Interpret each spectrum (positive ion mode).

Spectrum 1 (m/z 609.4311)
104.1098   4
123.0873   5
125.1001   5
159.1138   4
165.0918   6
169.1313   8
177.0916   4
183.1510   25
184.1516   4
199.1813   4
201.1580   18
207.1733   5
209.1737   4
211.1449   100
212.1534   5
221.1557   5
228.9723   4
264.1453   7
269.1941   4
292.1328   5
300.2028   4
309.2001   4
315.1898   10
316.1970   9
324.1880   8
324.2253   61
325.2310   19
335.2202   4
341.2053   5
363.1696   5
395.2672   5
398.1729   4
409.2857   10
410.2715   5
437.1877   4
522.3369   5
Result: Ion formula probably C31H57N6O6+. Estimated probability 0.60. Observed at 5.9 min.
Peak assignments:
159.1138 = C7H15N2O2+
165.0918 = C10H13O2+
177.0916 = C11H13O2+
183.1510 = C10H19N2O+
199.1813 = C11H23N2O+
209.1737 = C6H21N6O2+
211.1449 = C11H19N2O2+
221.1557 = C14H21O2+
269.1941 = C8H25N6O4+
300.2028 = C13H26N5O3+
324.1880 = C11H26N5O6+
324.2253 = C12H30N5O5+
395.2672 = C20H35N4O4+
409.2857 = C21H37N4O4+
Ranked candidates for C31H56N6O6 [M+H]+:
CCC(C)C(NC(=O)C1CCCN1)C(=O)NC(CC(C)C)C(=O)NC(C)(C)C(=O)N1CCCC1C(=O)NC(CO)C(C)C, p=0.38
other, p=0.62

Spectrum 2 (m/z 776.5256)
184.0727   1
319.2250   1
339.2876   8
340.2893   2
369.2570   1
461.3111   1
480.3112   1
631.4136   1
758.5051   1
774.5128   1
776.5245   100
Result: [M+Na]+ of C38H71N7O8; a weak lead is Hypocrin NPDG C, CCCCCCCC(=O)NC(C)(C)C(=O)NCC(=O)NC(CC(C)C)C(=O)NC(C)(C)C(=O)NCC(=O)NC(C(=O)NC(CO)CC(C)C)C(C)CC or something close to it. Another ion of the same compound would help confirm this. Estimated probability 0.51. Observed at 6.0 min.
Peak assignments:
184.0727 = C7H10N3O3+
776.5245 = C38H71N7NaO8+ (precursor)

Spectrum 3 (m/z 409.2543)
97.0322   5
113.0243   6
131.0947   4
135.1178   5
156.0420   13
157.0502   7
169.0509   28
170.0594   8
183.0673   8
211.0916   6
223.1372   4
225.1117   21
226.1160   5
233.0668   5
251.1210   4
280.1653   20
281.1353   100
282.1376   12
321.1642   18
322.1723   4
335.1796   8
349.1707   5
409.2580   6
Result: By mass alone: 135.1178 C10H15+, 113.0243 C5H5O3+. Observed at 5.8 min.

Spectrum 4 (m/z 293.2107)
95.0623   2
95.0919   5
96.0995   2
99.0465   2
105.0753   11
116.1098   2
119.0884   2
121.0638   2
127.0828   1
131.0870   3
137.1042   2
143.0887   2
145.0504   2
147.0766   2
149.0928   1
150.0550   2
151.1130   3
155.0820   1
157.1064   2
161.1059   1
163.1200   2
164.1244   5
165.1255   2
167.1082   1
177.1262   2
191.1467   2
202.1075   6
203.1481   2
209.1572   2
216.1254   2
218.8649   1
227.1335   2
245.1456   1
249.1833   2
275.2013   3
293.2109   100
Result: Ion formula probably C18H29O3+. Observed at 5.8 min.

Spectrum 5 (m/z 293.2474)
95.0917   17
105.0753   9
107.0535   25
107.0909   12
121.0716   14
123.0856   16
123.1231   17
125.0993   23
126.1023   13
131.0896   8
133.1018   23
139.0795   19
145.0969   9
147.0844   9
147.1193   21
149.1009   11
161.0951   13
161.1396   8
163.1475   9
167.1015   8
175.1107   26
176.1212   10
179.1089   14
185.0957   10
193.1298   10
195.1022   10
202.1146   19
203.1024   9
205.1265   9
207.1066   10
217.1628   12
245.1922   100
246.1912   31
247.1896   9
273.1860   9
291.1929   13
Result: Ion formula probably C19H33O2+. Much of the strong signal is not assigned to this ion. Observed at 5.8 min.

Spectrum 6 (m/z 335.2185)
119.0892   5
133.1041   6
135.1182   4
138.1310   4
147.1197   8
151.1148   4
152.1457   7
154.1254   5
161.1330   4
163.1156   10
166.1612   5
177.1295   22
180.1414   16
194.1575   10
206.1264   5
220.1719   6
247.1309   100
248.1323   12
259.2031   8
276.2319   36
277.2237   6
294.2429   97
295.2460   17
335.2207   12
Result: A weak lead: FA 18:2;O2, C18H32O4, [M+Na]+. Observed at 6.1 min.

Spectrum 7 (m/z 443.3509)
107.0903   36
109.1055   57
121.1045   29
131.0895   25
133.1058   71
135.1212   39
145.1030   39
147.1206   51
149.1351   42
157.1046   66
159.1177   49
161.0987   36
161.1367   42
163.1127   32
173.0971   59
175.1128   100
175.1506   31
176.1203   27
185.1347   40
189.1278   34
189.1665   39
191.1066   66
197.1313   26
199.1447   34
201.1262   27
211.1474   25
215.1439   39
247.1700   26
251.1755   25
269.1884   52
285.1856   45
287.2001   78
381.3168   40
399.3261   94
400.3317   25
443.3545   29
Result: Ion formula C29H47O3+; adduct and structure open. Observed at 5.7 min.

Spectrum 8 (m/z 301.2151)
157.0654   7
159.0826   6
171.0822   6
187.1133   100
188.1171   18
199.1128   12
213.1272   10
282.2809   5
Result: Ion C20H29O2+, likely [M+H]+ of C20H28O2; structure open. Class: Prenol lipids. Estimated probability 0.85. Observed at 5.9 min.
Peak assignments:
157.0654 = C11H9O+ (loss of C9H20O)
171.0822 = C12H11O+ (loss of C8H18O)
187.1133 = C13H15O+ (loss of C7H14O)
199.1128 = C14H15O+ (loss of C6H14O)
213.1272 = C15H17O+ (loss of C5H12O)
Ranked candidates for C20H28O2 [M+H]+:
7-oxodehydroabietinol, CC(C)c1ccc2c(c1)C(=O)CC1C(C)(CO)CCCC21C, p=0.24
other, p=0.76

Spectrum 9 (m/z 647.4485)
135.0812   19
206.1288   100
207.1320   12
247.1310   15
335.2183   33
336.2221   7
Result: Ion formula probably C36H64NaO8+. Estimated probability 0.50. Observed at 6.1 min.
Peak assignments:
135.0812 = C9H11O+
247.1310 = C13H20NaO3+

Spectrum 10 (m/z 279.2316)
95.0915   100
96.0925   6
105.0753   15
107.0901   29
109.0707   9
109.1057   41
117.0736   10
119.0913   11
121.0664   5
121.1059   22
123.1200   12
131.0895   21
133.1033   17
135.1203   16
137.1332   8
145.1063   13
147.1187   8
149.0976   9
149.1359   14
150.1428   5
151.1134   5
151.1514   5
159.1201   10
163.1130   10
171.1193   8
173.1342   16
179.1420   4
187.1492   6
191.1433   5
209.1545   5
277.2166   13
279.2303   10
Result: Ion formula C18H31O2+; adduct and structure open. This scan alone may not settle the call. Much of the strong signal is not assigned to this ion. Observed at 6.2 min.

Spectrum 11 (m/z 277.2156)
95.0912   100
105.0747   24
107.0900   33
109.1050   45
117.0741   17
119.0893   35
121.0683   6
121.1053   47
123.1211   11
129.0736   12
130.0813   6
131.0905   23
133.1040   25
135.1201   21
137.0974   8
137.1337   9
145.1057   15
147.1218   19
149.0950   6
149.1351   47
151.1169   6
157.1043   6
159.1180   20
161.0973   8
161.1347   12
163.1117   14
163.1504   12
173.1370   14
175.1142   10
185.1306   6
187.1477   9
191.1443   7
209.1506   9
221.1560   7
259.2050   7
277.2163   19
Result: Ion formula C18H29O2+; adduct and structure open. This scan alone may not settle the call. Much of the strong signal is not assigned to this ion. Observed at 6.1 min.

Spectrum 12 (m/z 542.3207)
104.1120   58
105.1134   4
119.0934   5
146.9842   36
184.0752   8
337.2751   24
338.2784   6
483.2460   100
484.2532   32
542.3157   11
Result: Ion formula probably C26H50NNaO7P+. This scan alone may not settle the call. Observed at 5.8 min.

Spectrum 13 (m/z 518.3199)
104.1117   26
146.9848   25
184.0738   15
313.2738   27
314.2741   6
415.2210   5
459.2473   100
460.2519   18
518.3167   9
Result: Ion formula C24H50NNaO7P+; adduct and structure open. This scan alone may not settle the call. Observed at 6.0 min.

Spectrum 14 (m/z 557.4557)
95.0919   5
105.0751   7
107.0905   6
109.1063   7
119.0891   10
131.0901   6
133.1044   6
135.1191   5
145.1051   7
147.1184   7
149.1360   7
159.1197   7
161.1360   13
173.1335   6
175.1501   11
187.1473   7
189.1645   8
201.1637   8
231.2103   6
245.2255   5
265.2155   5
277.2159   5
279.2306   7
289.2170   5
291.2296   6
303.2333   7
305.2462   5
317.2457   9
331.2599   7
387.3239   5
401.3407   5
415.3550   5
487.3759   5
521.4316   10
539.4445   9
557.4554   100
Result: Ion formula C36H61O4+; adduct and structure open. This scan alone may not settle the call. Observed at 6.1 min.

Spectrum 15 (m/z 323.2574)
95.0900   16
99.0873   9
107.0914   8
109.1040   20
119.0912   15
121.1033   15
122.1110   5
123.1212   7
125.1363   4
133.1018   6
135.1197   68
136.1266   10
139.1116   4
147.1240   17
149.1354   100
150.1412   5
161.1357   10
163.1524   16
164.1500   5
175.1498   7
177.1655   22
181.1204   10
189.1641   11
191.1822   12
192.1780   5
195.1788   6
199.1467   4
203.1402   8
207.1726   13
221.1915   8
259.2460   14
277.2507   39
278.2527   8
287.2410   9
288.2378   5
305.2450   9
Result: Ion formula C20H35O3+; adduct and structure open. This scan alone may not settle the call. Much of the strong signal is not assigned to this ion. Observed at 5.8 min.

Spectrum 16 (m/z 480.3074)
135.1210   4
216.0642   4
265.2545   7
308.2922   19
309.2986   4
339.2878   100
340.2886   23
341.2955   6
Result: Ion formula C23H47NO7P+; adduct and structure open. This scan alone may not settle the call. Observed at 6.1 min.

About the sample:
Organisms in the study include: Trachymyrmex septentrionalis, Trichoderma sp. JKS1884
Instrument: maXis
Study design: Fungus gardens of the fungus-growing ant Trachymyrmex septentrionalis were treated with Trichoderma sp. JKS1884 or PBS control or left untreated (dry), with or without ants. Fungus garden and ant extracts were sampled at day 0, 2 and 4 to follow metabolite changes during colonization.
Time: day 0
Material: fungus garden
Extract: dichloromethane:methanol 2:1
Treatment: PBS control
Title: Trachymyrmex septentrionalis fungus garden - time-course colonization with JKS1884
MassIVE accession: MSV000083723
